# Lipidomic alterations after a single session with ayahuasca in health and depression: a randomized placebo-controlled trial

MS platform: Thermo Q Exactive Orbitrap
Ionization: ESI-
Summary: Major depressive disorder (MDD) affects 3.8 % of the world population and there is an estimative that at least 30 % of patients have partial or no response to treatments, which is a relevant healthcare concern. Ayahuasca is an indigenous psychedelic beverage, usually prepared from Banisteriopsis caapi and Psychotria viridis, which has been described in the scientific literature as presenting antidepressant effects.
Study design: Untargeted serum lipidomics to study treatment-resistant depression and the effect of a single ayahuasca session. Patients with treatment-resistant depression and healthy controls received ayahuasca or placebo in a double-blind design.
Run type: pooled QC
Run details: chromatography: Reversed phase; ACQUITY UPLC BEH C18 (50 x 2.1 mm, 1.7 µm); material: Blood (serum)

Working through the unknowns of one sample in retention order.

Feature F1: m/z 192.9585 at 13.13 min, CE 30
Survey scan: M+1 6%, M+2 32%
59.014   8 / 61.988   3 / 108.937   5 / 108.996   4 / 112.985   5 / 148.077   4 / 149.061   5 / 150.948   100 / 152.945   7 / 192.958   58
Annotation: Probably not a sample metabolite as such: calcium adduct ion, CaC4H6O4Cl-. (p = 0.50)

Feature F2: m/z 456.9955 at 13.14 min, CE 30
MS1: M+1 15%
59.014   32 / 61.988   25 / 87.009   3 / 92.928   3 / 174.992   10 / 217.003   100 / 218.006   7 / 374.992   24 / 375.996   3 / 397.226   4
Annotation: Reads as metal adduct ion. (p = 0.57)

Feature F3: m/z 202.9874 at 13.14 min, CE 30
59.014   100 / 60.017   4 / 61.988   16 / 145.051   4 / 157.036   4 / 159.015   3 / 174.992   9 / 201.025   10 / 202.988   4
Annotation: Low-mass fragments fit 59.014 C2H3O2-. Formula candidates: C3H9O6P2- (score 0.14, explains 32%). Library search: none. The spectrum may be mixed.

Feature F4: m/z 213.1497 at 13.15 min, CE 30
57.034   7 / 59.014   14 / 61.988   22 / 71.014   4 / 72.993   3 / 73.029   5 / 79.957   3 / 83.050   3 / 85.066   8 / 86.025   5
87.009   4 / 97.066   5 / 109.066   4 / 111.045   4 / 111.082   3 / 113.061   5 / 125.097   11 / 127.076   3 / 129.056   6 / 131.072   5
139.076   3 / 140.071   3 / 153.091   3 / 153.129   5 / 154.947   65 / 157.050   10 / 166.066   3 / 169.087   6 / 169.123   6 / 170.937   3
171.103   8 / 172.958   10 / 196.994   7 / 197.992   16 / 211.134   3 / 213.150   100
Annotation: Ion formula probably C12H21O3-. The spectrum may be mixed.

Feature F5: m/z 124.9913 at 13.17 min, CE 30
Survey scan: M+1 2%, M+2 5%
59.014   7 "C2H3O2- loss of H2O2S" / 96.960   100 "HO4S- hydrogen sulfate" / 124.991   64 "C2H5O4S- precursor"
Annotation: [M-H]- of C2H6O4S, probably Ethyl sulfate, CCOS(=O)(=O)O. Class: Organic sulfuric acids and derivatives. (p = 0.88).
Possible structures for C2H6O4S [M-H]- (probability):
88% Ethyl sulfate, CCOS(=O)(=O)O
12% other

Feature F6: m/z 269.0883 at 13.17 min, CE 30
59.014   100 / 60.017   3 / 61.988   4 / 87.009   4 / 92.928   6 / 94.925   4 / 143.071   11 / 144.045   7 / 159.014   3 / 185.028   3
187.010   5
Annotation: Formula candidates: C9H17O9- (score 0.74, explains 52%); C10H13N4O5- (score 0.11, explains 57%). Under C9H17O9-: peaks explained: 187.010 C3H7O9-, 143.071 C7H11O3-, 87.009 C3H3O3-, 59.014 C2H3O2-. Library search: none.

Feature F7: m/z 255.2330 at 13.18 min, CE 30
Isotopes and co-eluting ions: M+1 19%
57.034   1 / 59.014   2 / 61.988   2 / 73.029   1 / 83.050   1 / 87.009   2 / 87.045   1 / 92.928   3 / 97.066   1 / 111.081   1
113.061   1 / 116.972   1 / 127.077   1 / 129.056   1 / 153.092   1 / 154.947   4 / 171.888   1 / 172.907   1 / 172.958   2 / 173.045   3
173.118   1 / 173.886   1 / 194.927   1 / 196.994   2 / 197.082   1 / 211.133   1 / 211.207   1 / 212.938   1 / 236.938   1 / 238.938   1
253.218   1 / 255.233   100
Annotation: The ion is C16H31O2-.

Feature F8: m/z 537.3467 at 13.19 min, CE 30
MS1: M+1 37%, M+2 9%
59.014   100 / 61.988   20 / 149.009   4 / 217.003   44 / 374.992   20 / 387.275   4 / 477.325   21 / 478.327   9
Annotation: Mass differences fit C2H4O2 to 477.325. Low-mass fragments fit 59.014 C2H3O2-. Formula: undetermined. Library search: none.

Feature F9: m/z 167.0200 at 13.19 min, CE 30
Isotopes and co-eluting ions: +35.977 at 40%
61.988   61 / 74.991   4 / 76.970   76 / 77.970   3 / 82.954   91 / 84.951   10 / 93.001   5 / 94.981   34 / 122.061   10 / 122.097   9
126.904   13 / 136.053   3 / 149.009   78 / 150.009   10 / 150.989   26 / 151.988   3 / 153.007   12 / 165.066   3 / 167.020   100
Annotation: Probably not a sample metabolite as such: magnesium adduct ion, MgC3H10NO3Cl-. (p = 0.72)

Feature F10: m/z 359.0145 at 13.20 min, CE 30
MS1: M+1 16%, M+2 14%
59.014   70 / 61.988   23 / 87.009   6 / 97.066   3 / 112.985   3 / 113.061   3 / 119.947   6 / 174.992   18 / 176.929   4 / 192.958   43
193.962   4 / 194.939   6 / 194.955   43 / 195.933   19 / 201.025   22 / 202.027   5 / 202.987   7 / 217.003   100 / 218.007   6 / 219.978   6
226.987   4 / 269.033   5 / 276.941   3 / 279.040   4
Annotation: Low-mass fragments fit 87.009 C3H3O3-, 59.014 C2H3O2-. Formula: undetermined. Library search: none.

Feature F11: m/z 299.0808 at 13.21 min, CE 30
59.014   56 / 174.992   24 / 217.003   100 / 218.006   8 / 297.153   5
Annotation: Formula candidates: C10H19O8S- (score 0.90, explains 75%). Under C10H19O8S-: peaks explained: 217.003 C4H9O8S-, 174.992 C2H7O7S-, 59.014 C2H3O2-. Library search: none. The spectrum may be mixed.

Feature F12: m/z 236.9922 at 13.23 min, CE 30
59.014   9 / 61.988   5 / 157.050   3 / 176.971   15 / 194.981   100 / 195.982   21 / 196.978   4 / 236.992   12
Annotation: Reads as inorganic or metal-containing ion. (p = 0.80)

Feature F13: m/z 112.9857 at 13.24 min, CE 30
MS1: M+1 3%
68.996   100 "CF3- loss of CO2" / 112.986   6 "C2F3O2- precursor"
Annotation: Ion C2F3O2-, likely [M-H]- of C2HF3O2; structure open. Class: Carboxylic acids and derivatives. This scan alone may not settle the call. (p = 0.92).
Possible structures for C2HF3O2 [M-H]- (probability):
48% Trifluoroacetic acid, O=C(O)C(F)(F)F
9% 2,2-difluoro-2-hydroxyacetyl fluoride, O=C(F)C(O)(F)F
4% difluoromethyl carbonofluoridate, O=C(F)OC(F)F
39% other

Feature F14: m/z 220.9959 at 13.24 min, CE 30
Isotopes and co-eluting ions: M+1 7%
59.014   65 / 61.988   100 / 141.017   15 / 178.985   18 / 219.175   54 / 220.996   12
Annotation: Mass differences fit C2H2O to 178.985. Low-mass fragments fit 59.014 C2H3O2-. Formula: undetermined. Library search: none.

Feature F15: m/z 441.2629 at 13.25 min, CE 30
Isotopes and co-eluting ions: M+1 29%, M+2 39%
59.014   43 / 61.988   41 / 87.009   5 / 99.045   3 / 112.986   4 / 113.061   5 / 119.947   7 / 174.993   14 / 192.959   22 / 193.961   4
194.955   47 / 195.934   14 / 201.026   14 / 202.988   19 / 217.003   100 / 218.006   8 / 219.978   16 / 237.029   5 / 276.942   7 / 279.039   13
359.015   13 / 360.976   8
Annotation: Low-mass fragments fit 87.009 C3H3O3-, 59.014 C2H3O2-. Formula: undetermined. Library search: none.

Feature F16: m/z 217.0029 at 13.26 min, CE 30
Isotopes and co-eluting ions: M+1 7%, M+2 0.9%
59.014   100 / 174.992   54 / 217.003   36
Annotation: Mass differences fit C2H2O to 174.992. Low-mass fragments fit 59.014 C2H3O2-. Formula: undetermined. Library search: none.
